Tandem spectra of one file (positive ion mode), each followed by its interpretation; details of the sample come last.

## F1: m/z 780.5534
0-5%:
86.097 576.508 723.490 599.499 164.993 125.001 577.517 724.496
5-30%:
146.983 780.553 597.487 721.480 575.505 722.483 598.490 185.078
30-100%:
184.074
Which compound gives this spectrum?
Tentative composition C42H80NNaO8P+. Elutes at 9.1 min.
Peak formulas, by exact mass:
146.983 C2H5NaO4P+
721.480 C39H71NaO8P+ loss of C3H9N
780.553 C42H80NNaO8P+ (precursor)

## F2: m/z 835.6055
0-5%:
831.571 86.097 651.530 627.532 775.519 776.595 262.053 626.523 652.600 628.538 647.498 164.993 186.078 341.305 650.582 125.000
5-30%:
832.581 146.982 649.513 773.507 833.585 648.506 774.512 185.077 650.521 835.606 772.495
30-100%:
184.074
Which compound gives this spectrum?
A weak lead: PC 40:6, C48H84NO8P, [M+H]+. The selected precursor is its M+1 isotope peak. Elutes at 9.2 min.

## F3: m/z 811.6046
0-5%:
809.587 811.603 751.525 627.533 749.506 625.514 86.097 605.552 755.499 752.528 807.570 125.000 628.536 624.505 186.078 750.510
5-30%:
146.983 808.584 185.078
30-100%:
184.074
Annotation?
Lipid PC 38:4 (C46H84NO8P, [M+H]+); chains and positions are not fixed. The selected precursor is its M+1 isotope peak. Elutes at 9.3 min.

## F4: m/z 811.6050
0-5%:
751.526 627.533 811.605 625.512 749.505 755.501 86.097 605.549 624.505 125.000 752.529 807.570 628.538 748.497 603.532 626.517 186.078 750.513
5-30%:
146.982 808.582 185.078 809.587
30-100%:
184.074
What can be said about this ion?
Probably PC 38:4, C46H84NO8P, as [M+H]+. The selected precursor is its M+1 isotope peak. Elutes at 9.3 min.

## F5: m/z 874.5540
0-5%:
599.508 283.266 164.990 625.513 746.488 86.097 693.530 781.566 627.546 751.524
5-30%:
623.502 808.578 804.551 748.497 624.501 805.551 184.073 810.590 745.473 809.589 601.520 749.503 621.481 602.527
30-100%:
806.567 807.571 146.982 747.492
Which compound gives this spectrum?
Tentative composition C47H82NNaO10P+. Another ion of the same compound would help confirm this. Elutes at 9.5 min.
Peak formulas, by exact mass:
146.982 C2H5NaO4P+
599.508 C39H67O4+

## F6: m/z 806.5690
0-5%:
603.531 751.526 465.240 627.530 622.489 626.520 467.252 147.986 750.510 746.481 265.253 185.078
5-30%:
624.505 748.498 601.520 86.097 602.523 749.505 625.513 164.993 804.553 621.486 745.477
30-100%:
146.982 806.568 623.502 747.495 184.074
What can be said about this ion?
Tentative composition C44H82NNaO8P+. Elutes at 9.5 min.
Peak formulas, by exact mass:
86.097 C5H12N+
146.982 C2H5NaO4P+
164.993 C2H7NaO5P+
747.495 C41H73NaO8P+ loss of C3H9N
749.505 C41H75NaO8P+ loss of C3H7N
806.568 C44H82NNaO8P+ (precursor)

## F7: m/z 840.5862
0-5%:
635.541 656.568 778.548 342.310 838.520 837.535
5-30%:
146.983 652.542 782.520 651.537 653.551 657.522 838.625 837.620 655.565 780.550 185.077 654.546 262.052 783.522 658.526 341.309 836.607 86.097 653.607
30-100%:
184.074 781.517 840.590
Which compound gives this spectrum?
Tentative composition C48H84NNaO7P+. Another ion of the same compound would help confirm this. Elutes at 9.5 min.
Peak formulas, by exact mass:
86.097 C5H12N+
146.983 C2H5NaO4P+
778.548 C46H78NNaO5P+ loss of C2H6O2
781.517 C45H75NaO7P+ loss of C3H9N
782.520 C45H76NaO7P+•
840.590 C48H84NNaO7P+ (precursor)

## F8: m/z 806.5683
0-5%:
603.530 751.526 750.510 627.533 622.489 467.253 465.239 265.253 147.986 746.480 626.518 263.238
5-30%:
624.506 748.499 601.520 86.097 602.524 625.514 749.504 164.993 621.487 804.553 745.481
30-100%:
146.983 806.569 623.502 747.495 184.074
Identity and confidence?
Tentative composition C44H82NNaO8P+. Elutes at 9.6 min.
Peak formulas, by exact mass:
86.097 C5H12N+
146.983 C2H5NaO4P+
164.993 C2H7NaO5P+
747.495 C41H73NaO8P+ loss of C3H9N
806.569 C44H82NNaO8P+ (precursor)

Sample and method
Sample origin: Mus musculus
Mass spectrometer: impact
Preparation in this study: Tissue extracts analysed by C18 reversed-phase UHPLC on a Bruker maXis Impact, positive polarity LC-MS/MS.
Method: C18 RP-UHPLC positive maXis Impact
Material: vagina
Treatment: GBS colonization
Keywords: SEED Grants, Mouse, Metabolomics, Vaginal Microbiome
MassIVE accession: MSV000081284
